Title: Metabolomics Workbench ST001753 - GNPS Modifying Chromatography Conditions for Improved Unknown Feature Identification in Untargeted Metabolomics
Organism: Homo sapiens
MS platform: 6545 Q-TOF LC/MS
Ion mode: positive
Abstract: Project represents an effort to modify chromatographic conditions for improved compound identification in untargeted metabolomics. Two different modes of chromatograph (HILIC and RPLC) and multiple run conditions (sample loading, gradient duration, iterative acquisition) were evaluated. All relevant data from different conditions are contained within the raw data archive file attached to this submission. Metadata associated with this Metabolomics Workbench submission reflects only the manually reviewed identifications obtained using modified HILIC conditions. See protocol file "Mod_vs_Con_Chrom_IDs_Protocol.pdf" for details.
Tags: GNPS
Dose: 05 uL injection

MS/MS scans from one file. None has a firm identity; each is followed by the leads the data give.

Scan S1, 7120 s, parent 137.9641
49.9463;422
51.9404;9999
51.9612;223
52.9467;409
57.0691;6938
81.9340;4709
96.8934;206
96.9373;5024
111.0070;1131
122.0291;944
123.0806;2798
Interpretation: Likely inorganic or metal-containing ion. Estimated probability 0.65.

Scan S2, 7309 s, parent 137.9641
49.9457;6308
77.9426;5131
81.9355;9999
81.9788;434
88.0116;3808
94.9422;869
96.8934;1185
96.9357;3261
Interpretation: Likely inorganic or metal-containing ion. Estimated probability 0.80.

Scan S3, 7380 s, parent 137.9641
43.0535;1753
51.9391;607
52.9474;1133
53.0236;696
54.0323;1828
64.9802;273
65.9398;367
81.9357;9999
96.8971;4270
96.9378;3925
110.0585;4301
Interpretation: Likely inorganic or metal-containing ion. Estimated probability 0.65.

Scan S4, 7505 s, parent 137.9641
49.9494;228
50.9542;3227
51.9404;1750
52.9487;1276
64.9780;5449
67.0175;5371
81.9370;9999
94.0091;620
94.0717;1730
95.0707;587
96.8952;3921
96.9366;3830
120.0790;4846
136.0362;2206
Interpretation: Likely inorganic or metal-containing ion. Estimated probability 0.65.

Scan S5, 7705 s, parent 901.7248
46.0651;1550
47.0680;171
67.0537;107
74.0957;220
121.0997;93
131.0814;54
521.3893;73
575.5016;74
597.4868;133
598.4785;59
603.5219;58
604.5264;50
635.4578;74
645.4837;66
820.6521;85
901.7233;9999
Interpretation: Fragments with one fitting formula: 67.0537 C5H7+, 46.0651 C2H8N+. Formula: undetermined. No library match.

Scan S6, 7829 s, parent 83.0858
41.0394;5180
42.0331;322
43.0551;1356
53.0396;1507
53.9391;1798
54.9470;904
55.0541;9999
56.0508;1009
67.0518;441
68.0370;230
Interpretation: Ion formula probably C6H11+. This spectrum alone may not be enough to confirm it. Estimated probability 0.76.
Peaks:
41.0394 C3H5+ (C3H6 lost)
43.0551 C3H7+ (C3H4 lost)
55.0541 C4H7+ (C2H4 lost)

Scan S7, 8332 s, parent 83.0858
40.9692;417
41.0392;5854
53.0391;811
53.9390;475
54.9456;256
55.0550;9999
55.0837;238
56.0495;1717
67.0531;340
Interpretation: Ion formula probably C6H11+. This spectrum alone may not be enough to confirm it. Estimated probability 0.68.
Peaks:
41.0392 C3H5+ (C3H6 lost)
53.0391 C4H5+ (C2H6 lost)
55.0550 C4H7+ (C2H4 lost)

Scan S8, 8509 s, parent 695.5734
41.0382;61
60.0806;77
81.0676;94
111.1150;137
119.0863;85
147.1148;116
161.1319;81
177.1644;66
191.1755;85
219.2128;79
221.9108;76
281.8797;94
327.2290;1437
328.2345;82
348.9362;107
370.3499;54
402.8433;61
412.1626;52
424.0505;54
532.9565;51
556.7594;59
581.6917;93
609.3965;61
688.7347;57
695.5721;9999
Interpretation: Fragments with one fitting formula: 161.1319 C12H17+, 60.0806 C3H10N+. Formula: undetermined. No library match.
